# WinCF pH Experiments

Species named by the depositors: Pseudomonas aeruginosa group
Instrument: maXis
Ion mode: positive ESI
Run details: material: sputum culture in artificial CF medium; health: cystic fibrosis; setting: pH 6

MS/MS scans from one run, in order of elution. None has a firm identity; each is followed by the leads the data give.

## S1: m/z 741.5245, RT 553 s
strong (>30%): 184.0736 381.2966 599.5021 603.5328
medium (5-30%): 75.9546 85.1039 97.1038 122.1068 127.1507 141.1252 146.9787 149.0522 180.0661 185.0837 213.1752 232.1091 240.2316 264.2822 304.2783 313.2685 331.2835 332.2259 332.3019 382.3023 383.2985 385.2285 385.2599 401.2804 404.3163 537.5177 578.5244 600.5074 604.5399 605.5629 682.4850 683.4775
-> Tentative composition C41H75NO8P+. What was isolated is the M+1 isotope of that ion.

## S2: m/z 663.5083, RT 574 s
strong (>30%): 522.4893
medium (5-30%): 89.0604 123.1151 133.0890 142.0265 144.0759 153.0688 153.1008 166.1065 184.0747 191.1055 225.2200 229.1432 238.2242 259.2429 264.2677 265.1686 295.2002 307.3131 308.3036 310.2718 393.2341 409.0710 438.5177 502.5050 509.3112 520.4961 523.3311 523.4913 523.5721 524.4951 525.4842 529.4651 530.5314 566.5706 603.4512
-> Neutral losses: C2H8NO4P to 522.4893. Fragments with one fitting formula: 144.0759 C5H10N3O2+, 89.0604 C4H9O2+.

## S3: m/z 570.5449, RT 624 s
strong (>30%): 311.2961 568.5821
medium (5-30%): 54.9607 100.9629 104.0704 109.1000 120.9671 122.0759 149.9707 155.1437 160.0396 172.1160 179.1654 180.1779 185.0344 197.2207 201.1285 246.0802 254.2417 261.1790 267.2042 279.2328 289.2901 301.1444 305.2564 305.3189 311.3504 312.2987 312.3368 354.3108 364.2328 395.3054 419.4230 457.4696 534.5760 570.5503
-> Fragments with one fitting formula: 155.1437 C10H19O+, 104.0704 C4H10NO2+.

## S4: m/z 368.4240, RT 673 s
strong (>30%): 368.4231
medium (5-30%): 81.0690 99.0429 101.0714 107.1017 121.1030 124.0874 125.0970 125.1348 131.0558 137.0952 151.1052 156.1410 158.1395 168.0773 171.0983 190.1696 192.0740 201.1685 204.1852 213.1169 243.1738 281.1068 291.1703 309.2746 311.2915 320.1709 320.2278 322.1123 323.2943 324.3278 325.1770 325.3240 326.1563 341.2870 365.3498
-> Tentative composition C25H54N+. Much of the strong signal is not assigned to this ion.

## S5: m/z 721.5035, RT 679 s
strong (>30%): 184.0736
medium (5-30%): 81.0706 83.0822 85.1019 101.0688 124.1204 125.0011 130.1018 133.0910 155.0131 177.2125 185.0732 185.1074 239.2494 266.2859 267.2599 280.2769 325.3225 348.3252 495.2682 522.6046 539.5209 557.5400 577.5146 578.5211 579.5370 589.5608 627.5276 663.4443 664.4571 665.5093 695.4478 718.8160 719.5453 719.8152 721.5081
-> Fragments with one fitting formula: 85.1019 C6H13+, 81.0706 C6H9+.

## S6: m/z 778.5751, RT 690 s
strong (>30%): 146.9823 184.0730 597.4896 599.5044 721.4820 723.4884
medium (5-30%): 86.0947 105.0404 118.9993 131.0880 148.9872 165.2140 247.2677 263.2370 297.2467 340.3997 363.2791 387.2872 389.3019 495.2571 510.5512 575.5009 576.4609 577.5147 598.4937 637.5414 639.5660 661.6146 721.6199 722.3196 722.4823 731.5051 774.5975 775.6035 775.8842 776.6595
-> Tentative composition C45H81NO7P+.

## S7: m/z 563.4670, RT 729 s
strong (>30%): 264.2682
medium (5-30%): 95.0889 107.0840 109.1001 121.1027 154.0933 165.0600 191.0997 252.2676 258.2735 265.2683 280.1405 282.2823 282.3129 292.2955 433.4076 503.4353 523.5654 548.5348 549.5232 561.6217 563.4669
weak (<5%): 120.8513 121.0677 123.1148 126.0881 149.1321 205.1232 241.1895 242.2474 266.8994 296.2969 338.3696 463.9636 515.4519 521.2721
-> Tentative composition C30H63N2O7+. This scan alone may not settle the call.
Chance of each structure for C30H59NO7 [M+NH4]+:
- CCCCCCCCCCCCCC=CC(O)C(CO)NC(=O)CCOCCOCCOCCOCCC (0.24)
- something else (0.76)
Annotated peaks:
- 563.4669 C30H63N2O7+ precursor
- 280.1405 C11H22NO7+
- 264.2682 C18H34N+
- 252.2676 C17H34N+
- 242.2474 C15H32NO+
- 241.1895 C13H25N2O2+
- 205.1232 C13H17O2+
- 149.1321 C11H17+
- 109.1001 C8H13+

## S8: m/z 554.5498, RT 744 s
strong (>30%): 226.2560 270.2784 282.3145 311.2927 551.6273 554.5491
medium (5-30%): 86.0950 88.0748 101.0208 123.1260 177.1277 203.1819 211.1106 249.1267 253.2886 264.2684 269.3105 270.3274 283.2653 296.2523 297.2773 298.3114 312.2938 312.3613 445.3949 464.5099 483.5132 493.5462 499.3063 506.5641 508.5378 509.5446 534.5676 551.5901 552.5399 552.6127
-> Tentative composition C35H72NO3+.

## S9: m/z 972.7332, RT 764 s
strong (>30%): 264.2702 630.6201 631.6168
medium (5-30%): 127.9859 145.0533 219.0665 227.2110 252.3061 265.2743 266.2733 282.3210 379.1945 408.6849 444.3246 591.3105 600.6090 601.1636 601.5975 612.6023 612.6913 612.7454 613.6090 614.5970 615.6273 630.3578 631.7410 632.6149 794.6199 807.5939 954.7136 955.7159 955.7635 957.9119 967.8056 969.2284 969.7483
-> Probably Hex2Cer 42:2;O2, C54H101NO13, as [M+H]+. This scan alone may not settle the call.
Annotated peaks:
- 630.6201 C42H80NO2+
- 630.3578 C32H54O12+•
- 614.5970 C42H78O2+•
- 613.6090 C39H81O4+
- 600.6090 C41H78NO+
- 444.3246 C31H42NO+
- 379.1945 C17H31O9+
- 219.0665 C15H9NO+•

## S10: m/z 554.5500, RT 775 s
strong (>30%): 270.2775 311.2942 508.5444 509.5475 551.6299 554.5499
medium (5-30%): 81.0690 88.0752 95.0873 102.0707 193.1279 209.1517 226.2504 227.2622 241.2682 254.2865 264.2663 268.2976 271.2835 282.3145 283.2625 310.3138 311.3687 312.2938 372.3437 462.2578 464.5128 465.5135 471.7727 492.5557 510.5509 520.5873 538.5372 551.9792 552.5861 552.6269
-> Tentative composition C35H72NO3+.
